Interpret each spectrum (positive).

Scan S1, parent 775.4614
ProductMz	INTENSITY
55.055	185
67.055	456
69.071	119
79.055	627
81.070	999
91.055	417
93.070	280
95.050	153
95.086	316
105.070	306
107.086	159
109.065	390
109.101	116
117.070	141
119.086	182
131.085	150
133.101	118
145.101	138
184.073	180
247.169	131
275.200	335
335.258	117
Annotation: Tentative composition C43H67O12+. This ion alone may not settle the call. Elutes at 15.1 min.
Assigned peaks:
55.055 C4H7+
67.055 C5H7+
69.071 C5H9+
79.055 C6H7+
81.070 C6H9+
91.055 C7H7+
93.070 C7H9+
95.050 C6H7O+
95.086 C7H11+
105.070 C8H9+
107.086 C8H11+
109.065 C7H9O+
109.101 C8H13+
117.070 C9H9+
119.086 C9H11+
131.085 C10H11+
133.101 C10H13+
145.101 C11H13+
184.073 C9H12O4+•
247.169 C16H23O2+
275.200 C18H27O2+
335.258 C21H35O3+

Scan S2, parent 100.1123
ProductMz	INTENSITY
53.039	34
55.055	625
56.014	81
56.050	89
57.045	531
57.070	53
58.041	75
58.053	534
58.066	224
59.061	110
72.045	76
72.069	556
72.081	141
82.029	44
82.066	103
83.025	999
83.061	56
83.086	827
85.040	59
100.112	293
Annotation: Likely formula C6H13N ([M+H]+, ion C6H14N+). Elutes at 15.1 min.

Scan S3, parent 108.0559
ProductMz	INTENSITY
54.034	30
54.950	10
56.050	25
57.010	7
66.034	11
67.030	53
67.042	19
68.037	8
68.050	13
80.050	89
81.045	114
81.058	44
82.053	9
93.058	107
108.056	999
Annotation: Composition C5H6N3+; not identified further. Elutes at 15.2 min.

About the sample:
Source: Arabidopsis thaliana
Acquired on: Q Exactive
Material: leaves
Genotype: wild type (Col)
Setting: far-red enriched light
Method: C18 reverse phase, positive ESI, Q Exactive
Time: 0 h after wounding
Treatment: wounding
Extract: methanol-water (1:1)
Data set: Athaliana WT mutant 0-6h positive mode
